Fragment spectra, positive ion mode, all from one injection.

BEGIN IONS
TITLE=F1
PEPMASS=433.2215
433.222 100 C20H29N6O5+ precursor
120.080 40 C8H10N+
318.165 22
181.097 21 C9H13N2O2+
229.098 16 C13H13N2O2+
244.133 14 C15H18NO2+
158.088 12
231.112 10 C13H15N2O2+
129.103 10 C6H13N2O+
84.079 9 C5H10N+
286.161 8 C14H24NO5+
317.680 8
125.069 8
227.123 7 C8H15N6O2+
136.075 6 C8H10NO+
391.238 6
147.074 6
318.657 6
190.092 5 C5H12N5O3+
84.048 5
305.159 5
130.102 5
300.167 5
182.102 4
244.166 4 C11H22N3O3+
336.181 4
239.133 4 C7H19N4O5+
112.087 4 C5H10N3+
153.103 4 C8H13N2O+
230.103 4
358.871 4
115.086 4 C5H11N2O+
374.210 3
416.194 3 C20H26N5O5+ loss of NH3
86.095 3 C5H12N+
319.165 3
END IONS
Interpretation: Ion formula probably C20H29N6O5+. This scan alone may not settle the call. Eluted at 115 s.
Ranked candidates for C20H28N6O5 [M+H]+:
- PyroGlu-Phe-Arg, NC(N)=NCCCC(NC(=O)C(Cc1ccccc1)NC(=O)C1CCC(=O)N1)C(=O)O, p=0.20
- none of these, p=0.80

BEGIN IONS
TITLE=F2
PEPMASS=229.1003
181.097 100 C9H13N2O2+ loss of CH4S
229.101 39 C10H17N2O2S+ precursor
125.071 25 C6H9N2O+
153.101 11 C8H13N2O+ loss of C2H4OS
182.099 9
END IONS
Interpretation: Tentatively cyclo(methionylpropyl), CSCCC1NC(=O)C2CCCN2C1=O or a related isomer (C10H16N2O2S, [M+H]+). Eluted at 116 s.
Ranked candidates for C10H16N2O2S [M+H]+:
- cyclo(methionylpropyl), CSCCC1NC(=O)C2CCCN2C1=O, p=0.60
- none of these, p=0.40

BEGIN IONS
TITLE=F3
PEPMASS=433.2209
433.221 100 C20H29N6O5+ precursor
120.080 40 C8H10N+
318.163 37
317.685 30
229.103 29
244.130 22 C10H18N3O4+
181.094 18
286.163 18
300.171 12 C17H22N3O2+
136.073 11
318.665 9
244.166 8 C11H22N3O3+
175.118 8 C6H15N4O2+
153.101 8 C8H13N2O+
231.111 7 C13H15N2O2+
116.066 7
245.133 6
125.072 6 C6H9N2O+
147.084 6
182.097 6
86.096 6 C5H12N+
158.092 6 C6H12N3O2+
235.102 5 C7H15N4O5+
121.082 5
348.149 5
84.045 5 C4H6NO+
112.086 5 C5H10N3+
129.103 5 C6H13N2O+
201.129 4 C14H17O+
309.150 4
239.136 4
130.065 4 C9H8N+
213.102 4 C13H13N2O+
110.071 4 C5H8N3+
319.167 4
393.264 4
END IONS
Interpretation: Ion formula probably C20H29N6O5+. This scan alone may not settle the call. Eluted at 116 s.
Ranked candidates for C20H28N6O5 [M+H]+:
- PyroGlu-Phe-Arg, NC(N)=NCCCC(NC(=O)C(Cc1ccccc1)NC(=O)C1CCC(=O)N1)C(=O)O, p=0.24
- none of these, p=0.76

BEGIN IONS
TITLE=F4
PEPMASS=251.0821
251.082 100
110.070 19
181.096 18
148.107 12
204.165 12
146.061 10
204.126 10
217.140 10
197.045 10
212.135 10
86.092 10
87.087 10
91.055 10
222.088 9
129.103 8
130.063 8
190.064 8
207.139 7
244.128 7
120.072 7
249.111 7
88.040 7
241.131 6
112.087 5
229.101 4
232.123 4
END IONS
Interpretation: The ion is C10H16N2NaO2S+. Another ion of the same compound would help confirm this. Eluted at 117 s.

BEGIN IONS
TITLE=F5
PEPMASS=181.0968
181.096 100 C9H13N2O2+ precursor
125.072 25 C6H9N2O+ loss of C3H4O
153.102 15 C8H13N2O+ loss of CO
159.971 11
84.043 10 C4H6NO+ loss of C5H7NO
143.966 6
141.958 5
74.963 5
131.972 3
146.047 3
120.014 3
97.968 3
164.004 3
107.945 3
117.946 3
138.092 3 C8H12NO+ loss of HNCO
154.109 3
99.949 2
112.074 2 C6H10NO+ loss of C3H3NO
128.968 2
152.069 2 C8H10NO2+ loss of CH3N
159.025 2
134.063 2
154.088 2
113.944 2
111.960 1
127.998 1
120.933 1
END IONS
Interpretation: Ion formula probably C9H13N2O2+. Possibly formed in the source. Eluted at 117 s.

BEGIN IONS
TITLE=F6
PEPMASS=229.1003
181.097 100 C9H13N2O2+ loss of CH4S
229.100 48 C10H17N2O2S+ precursor
125.070 28 C6H9N2O+
182.100 9
153.102 9 C8H13N2O+ loss of C2H4OS
END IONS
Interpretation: Tentatively cyclo(methionylpropyl), CSCCC1NC(=O)C2CCCN2C1=O or a related isomer (C10H16N2O2S, [M+H]+). Eluted at 117 s.
Ranked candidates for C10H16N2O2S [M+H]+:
- cyclo(methionylpropyl), CSCCC1NC(=O)C2CCCN2C1=O, p=0.60
- none of these, p=0.40

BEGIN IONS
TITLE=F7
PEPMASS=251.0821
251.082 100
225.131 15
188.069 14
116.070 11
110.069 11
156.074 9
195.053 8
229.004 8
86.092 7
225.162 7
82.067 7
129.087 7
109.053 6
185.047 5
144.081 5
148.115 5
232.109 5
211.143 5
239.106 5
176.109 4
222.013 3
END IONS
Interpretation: The ion is C10H16N2NaO2S+. Another ion of the same compound would help confirm this. Eluted at 117 s.

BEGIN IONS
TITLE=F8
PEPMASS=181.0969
181.097 100 C9H13N2O2+ precursor
125.072 29 C6H9N2O+ loss of C3H4O
153.100 16 C8H13N2O+ loss of CO
159.970 6
113.964 3
166.070 3
97.964 3
111.983 3
84.044 3 C4H6NO+ loss of C5H7NO
161.973 3
126.072 2
148.972 2
139.028 2
90.941 2
150.025 2
173.002 2
157.975 2
86.097 2
112.991 2
153.059 2
155.109 2
85.078 2
126.999 2
140.002 2
170.045 2
139.047 2
168.061 2
163.090 1
171.974 1
117.959 1
136.950 1
END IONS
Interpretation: Ion formula probably C9H13N2O2+. Possibly formed in the source. Eluted at 118 s.

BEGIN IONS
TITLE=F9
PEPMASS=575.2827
575.280 100 C27H39N6O8+ precursor
428.211 59
245.128 39 C14H17N2O2+
331.158 37
120.078 29
226.118 29 C10H16N3O3+
187.108 21 C8H15N2O3+
217.132 20 C13H17N2O+
234.106 15
217.079 14
101.070 14 C4H9N2O+
198.124 14 C9H16N3O2+
470.253 14
246.132 13
181.098 12 C9H13N2O2+
337.125 12
429.203 11
115.084 10
216.097 10 C8H14N3O4+
314.141 10
425.237 9
147.078 9
355.058 9
195.105 8
261.129 8
408.234 8
332.161 7
121.083 7
143.084 7 C11H11+
244.141 7 C9H18N5O3+
345.069 6 C16H13N2O7+
429.155 6
430.213 6
153.108 6
299.101 6
305.080 6
END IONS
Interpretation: Ion formula probably C27H39N6O8+. Eluted at 119 s.
Ranked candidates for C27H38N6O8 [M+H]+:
- NC(=O)CCC(NC(=O)C1CCCN1C(=O)C1CCCN1C(=O)C(N)Cc1ccccc1)C(=O)NC(CO)C(=O)O, p=0.29
- none of these, p=0.71

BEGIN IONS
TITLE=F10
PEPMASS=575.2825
575.283 100 C27H39N6O8+ precursor
428.213 47
331.161 46 C13H23N4O6+
120.079 45 C8H10N+
245.129 32
195.111 16
187.102 14
181.095 12
470.237 12 C24H32N5O5+
188.070 11 C11H10NO2+
226.121 10 C15H16NO+
234.107 10 C8H16N3O5+
115.086 10 C5H11N2O+
429.219 10
314.140 9
198.124 8 C9H16N3O2+
129.103 8 C6H13N2O+
216.097 8 C8H14N3O4+
246.130 8
216.079 7 C16H10N+
110.073 7
557.249 6
217.130 6
332.163 6
171.072 6
112.041 6
323.173 5
324.113 5 C9H18N5O8+
188.112 5 C6H14N5O2+
337.136 5
412.203 5
460.717 5
471.236 5 C23H31N6O5+
572.357 5
222.126 5 C16H16N+
263.108 5
END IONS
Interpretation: Likely NC(=O)CCC(NC(=O)C1CCCN1C(=O)C1CCCN1C(=O)C(N)Cc1ccccc1)C(=O)NC(CO)C(=O)O or a close isomer (C27H38N6O8, [M+H]+). Eluted at 119 s.
Ranked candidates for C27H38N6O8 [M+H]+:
- NC(=O)CCC(NC(=O)C1CCCN1C(=O)C1CCCN1C(=O)C(N)Cc1ccccc1)C(=O)NC(CO)C(=O)O, p=0.71
- none of these, p=0.29

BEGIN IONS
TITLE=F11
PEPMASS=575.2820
575.284 100 C27H39N6O8+ precursor
120.080 49 C8H10N+
217.132 40 C13H17N2O+
428.212 38 C18H30N5O7+
331.165 34
245.128 28 C14H17N2O2+
115.086 17 C5H11N2O+
332.160 13 C17H22N3O4+
216.095 13
234.110 12
470.239 11 C24H32N5O5+
226.118 10 C10H16N3O3+
348.150 10 C12H22N5O7+
429.214 8
229.100 7 C18H13+
342.176 7 C14H24N5O5+
367.132 7
98.057 7
84.077 7
129.098 7
302.154 7
126.055 6 C6H8NO2+
316.129 6 C16H18N3O4+
314.131 6
341.182 6
261.122 6 C14H17N2O3+
323.190 6 C12H27N4O6+
217.084 5
314.168 5
449.088 5
202.103 5
187.110 5
266.121 5 C10H20NO7+
426.156 5 C23H24NO7+
227.121 5
209.101 5
END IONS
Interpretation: Likely NC(=O)CCC(NC(=O)C1CCCN1C(=O)C1CCCN1C(=O)C(N)Cc1ccccc1)C(=O)NC(CO)C(=O)O or a close isomer (C27H38N6O8, [M+H]+). Eluted at 120 s.
Ranked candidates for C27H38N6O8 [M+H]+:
- NC(=O)CCC(NC(=O)C1CCCN1C(=O)C1CCCN1C(=O)C(N)Cc1ccccc1)C(=O)NC(CO)C(=O)O, p=0.73
- none of these, p=0.27

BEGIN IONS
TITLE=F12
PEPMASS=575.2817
575.279 100 C27H39N6O8+ precursor
245.131 54 C19H17+
428.215 52
120.081 48 C8H10N+
331.158 44
217.130 21 C8H17N4O3+
234.107 17 C8H16N3O5+
126.055 15 C6H8NO2+
226.116 12
429.216 12
470.257 9 C21H36N5O7+
115.086 9 C5H11N2O+
129.102 8 C6H13N2O+
121.086 8
558.265 8
332.172 7
198.112 7 C10H16NO3+
183.146 7
153.107 6
573.304 6
209.087 5 C5H13N4O5+
244.127 5 C10H18N3O4+
568.199 5
216.109 5 C7H14N5O3+
229.160 5 C16H21O+
345.189 5
205.093 5 C6H13N4O4+
120.055 5 C6H6N3+
195.108 5 C5H15N4O4+
217.080 4
314.145 4 C12H20N5O5+
244.087 4
289.080 4
218.129 4 C12H16N3O+
493.600 4
557.274 4 C27H37N6O7+ loss of H2O
END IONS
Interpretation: Likely NC(=O)CCC(NC(=O)C1CCCN1C(=O)C1CCCN1C(=O)C(N)Cc1ccccc1)C(=O)NC(CO)C(=O)O or a close isomer (C27H38N6O8, [M+H]+). Class: Polypeptides. Eluted at 121 s.
Ranked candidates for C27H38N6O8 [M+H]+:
- NC(=O)CCC(NC(=O)C1CCCN1C(=O)C1CCCN1C(=O)C(N)Cc1ccccc1)C(=O)NC(CO)C(=O)O, p=0.72
- none of these, p=0.28

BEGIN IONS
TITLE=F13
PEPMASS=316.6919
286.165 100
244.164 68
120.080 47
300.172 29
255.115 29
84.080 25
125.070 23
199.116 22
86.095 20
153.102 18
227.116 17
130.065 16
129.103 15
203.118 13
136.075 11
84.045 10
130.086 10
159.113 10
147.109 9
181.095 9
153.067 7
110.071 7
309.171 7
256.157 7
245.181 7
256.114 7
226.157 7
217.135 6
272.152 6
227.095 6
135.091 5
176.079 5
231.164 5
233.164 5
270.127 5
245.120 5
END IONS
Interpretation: Fragments with one fitting formula: 86.095 C5H12N+, 84.080 C5H10N+, 84.045 C4H6NO+. No confident formula. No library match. Eluted at 122 s.

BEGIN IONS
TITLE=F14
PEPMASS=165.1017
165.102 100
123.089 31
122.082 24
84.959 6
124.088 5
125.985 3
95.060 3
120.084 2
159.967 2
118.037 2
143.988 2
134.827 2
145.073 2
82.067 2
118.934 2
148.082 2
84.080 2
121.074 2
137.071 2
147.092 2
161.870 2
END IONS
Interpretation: The ion is C9H13N2O+. This scan alone may not settle the call. Eluted at 123 s.

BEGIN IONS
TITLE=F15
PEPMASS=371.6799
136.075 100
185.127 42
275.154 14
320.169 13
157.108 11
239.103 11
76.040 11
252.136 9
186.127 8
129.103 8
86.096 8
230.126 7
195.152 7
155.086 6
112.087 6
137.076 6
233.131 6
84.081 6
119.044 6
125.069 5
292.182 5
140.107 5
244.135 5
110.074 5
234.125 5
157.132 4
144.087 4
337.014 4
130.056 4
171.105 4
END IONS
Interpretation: Fragments with one fitting formula: 86.096 C5H12N+, 84.081 C5H10N+, 76.040 C2H6NO2+. No confident formula. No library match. Eluted at 123 s.

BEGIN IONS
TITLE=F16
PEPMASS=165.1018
165.102 100 C9H13N2O+ precursor
122.082 25
123.090 21 C7H11N2+ loss of C2H2O
121.072 6
124.097 6
120.081 5 C8H10N+ loss of CH3NO
147.094 5
84.959 4
106.930 4
108.053 4
143.998 3
123.154 3
106.065 3 C7H8N+ loss of C2H5NO
110.060 2 C6H8NO+ loss of C3H5N
122.004 2
162.040 2
133.071 2
127.043 2
135.090 2 C8H11N2+ loss of CH2O
136.954 2
122.908 1
END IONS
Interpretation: C9H13N2O+; most likely C9H12N2O as [M+H]+. No structure assigned. Class: Diazines. This scan alone may not settle the call. Eluted at 124 s.

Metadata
Species named by the depositors: Escherichia coli
Acquired on: maXis 4G
Extract: solid-phase extraction, methanol eluate
Medium: tryptic soy broth
Material: culture supernatant
Dataset: AMG Bloom Attack
Accession: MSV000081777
